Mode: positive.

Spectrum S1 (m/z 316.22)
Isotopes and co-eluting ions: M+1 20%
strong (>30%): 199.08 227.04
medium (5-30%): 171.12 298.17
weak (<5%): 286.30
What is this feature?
Ion formula probably C15H30N3O4+. The call may need more than this one scan. Observed at 34.9 min. Energy setting: 35.

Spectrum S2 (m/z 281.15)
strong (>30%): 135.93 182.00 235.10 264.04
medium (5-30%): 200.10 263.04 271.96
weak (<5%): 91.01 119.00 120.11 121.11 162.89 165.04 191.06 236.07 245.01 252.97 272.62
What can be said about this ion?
Ion formula probably C14H21N2O4+. The call may need more than this one scan. Observed at 30.5 min. Energy setting: 35.

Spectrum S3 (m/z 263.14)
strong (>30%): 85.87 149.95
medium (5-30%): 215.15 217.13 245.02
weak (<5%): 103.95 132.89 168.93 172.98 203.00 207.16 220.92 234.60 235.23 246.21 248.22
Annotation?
Ion formula probably C11H23N2O3S+. The call may need more than this one scan. Observed at 33.1 min. Energy setting: 35.

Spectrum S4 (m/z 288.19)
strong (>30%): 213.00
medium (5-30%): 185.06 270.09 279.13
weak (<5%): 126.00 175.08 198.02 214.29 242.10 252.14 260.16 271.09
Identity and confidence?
Ion formula probably C13H26N3O4+. The call may need more than this one scan. Observed at 28.6 min. Energy setting: 35.

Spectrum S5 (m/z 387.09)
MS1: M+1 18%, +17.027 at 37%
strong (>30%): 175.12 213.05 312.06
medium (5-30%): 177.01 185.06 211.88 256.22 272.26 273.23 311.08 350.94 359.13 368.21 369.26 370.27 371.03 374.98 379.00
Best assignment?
Ion formula probably C16H19O11+. The call may need more than this one scan. Observed at 34.7 min. Energy setting: 35.

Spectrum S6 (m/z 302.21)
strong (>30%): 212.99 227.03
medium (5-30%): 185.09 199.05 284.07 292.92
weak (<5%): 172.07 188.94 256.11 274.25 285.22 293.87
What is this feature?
Ion formula probably C14H28N3O4+. The call may need more than this one scan. Observed at 32.1 min. Energy setting: 35.

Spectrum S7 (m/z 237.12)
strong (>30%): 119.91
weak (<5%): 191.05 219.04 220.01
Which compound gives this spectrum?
Ion formula probably C12H17N2O3+. The call may need more than this one scan. Observed at 30.3 min. Energy setting: 35.

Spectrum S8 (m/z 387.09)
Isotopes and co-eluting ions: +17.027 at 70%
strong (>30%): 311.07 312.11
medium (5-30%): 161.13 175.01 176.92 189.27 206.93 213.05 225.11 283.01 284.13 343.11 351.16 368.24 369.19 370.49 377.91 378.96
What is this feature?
Ion formula probably C16H19O11+. The call may need more than this one scan. Observed at 35.8 min. Energy setting: 35.

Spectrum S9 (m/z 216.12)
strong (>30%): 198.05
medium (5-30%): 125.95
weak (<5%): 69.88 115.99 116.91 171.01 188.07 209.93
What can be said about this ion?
Ion formula probably C10H18NO4+. The call may need more than this one scan. Observed at 26.8 min. Energy setting: 35.

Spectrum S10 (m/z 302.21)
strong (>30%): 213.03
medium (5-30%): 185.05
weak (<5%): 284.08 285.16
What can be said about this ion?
Ion formula probably C14H28N3O4+. The call may need more than this one scan. Observed at 31.1 min. Energy setting: 35.

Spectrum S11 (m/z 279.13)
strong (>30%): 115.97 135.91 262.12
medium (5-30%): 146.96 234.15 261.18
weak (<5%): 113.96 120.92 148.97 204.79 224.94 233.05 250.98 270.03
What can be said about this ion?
Ion formula probably C14H19N2O4+. The call may need more than this one scan. Observed at 30.1 min. Energy setting: 35.

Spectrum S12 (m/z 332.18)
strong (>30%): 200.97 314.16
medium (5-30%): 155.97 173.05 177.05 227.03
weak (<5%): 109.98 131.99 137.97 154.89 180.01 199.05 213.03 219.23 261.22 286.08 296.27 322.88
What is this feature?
Ion formula probably C14H26N3O6+. The call may need more than this one scan. Observed at 33.2 min. Energy setting: 35.

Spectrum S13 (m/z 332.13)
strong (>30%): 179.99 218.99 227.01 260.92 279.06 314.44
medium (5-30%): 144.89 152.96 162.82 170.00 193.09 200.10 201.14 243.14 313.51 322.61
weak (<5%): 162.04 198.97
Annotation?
Ion formula probably C14H22NO8+. The call may need more than this one scan. Observed at 31.6 min. Energy setting: 35.

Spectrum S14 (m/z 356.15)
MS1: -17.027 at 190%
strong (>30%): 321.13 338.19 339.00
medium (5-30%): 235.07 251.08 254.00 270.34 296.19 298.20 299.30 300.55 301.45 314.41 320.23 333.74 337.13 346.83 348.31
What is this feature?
Ion formula probably C13H26NO10+. The call may need more than this one scan. Observed at 30.3 min. Energy setting: 35.

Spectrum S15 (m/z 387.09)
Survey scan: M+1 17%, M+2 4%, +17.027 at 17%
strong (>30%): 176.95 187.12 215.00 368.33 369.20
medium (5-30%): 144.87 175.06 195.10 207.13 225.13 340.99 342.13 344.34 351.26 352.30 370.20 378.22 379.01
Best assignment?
Ion formula probably C16H19O11+. The call may need more than this one scan. Observed at 36.4 min. Energy setting: 35.

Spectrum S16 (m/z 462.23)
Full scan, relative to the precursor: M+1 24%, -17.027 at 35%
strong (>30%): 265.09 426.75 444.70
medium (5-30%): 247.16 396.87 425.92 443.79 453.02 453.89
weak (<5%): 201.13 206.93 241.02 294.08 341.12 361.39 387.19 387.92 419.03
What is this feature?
Ion formula probably C21H36NO10+. The call may need more than this one scan. Observed at 34.4 min. Energy setting: 35.

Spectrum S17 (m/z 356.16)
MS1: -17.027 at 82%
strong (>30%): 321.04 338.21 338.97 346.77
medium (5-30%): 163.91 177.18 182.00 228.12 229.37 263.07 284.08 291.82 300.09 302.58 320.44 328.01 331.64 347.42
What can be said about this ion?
Ion formula probably C13H26NO10+. The call may need more than this one scan. Observed at 32.1 min. Energy setting: 35.

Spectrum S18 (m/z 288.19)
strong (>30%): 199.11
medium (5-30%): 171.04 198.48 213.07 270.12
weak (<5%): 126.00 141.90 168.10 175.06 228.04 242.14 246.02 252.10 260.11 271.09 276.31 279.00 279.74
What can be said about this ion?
Ion formula probably C13H26N3O4+. The call may need more than this one scan. Observed at 27.9 min. Energy setting: 35.

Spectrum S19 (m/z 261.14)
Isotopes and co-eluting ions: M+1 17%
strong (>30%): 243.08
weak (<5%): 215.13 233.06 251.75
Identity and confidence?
Ion formula probably C11H21N2O5+. The call may need more than this one scan. Observed at 31.4 min. Energy setting: 35.

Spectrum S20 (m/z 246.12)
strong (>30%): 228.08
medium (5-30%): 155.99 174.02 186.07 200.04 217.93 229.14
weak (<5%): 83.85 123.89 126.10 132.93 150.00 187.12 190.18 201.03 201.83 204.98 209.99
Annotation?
Ion formula probably C13H16N3O2+. The call may need more than this one scan. Observed at 34.1 min. Energy setting: 35.

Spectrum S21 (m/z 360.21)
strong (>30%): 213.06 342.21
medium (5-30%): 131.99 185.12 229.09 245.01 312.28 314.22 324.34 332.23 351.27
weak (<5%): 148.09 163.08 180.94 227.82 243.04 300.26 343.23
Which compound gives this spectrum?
Ion formula probably C16H30N3O6+. The call may need more than this one scan. Observed at 35.7 min. Energy setting: 35.

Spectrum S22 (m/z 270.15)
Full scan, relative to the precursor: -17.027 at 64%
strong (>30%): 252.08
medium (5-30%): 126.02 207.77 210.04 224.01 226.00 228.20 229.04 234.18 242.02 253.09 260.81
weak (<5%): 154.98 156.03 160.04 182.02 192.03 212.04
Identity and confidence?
Ion formula probably C10H24NO7+. The call may need more than this one scan. Observed at 26.3 min. Energy setting: 35.

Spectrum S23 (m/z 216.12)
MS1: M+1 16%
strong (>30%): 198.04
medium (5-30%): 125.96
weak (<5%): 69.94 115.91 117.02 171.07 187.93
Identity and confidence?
Ion formula probably C10H18NO4+. The call may need more than this one scan. Observed at 27.3 min. Energy setting: 35.

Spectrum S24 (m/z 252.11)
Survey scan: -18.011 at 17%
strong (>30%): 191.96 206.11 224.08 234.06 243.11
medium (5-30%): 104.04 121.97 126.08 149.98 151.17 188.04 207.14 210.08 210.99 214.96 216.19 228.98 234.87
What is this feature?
Ion formula probably C9H18NO7+. The call may need more than this one scan. Observed at 28.2 min. Energy setting: 35.

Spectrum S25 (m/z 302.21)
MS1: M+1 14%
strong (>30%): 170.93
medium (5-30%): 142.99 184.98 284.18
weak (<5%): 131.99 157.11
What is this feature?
Ion formula probably C14H28N3O4+. The call may need more than this one scan. Observed at 36.8 min. Energy setting: 35.

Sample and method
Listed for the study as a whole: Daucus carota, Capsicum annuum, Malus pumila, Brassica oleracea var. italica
MS platform: LTQ-FT (Thermo Fisher Scientific)
Sample: isolate: KDRI2022_SE62_KP010; organism: Citrus unshiu; tissue: peeled fruit
Study: LC-MS analysis of 15 vegetables and fruits
Accession: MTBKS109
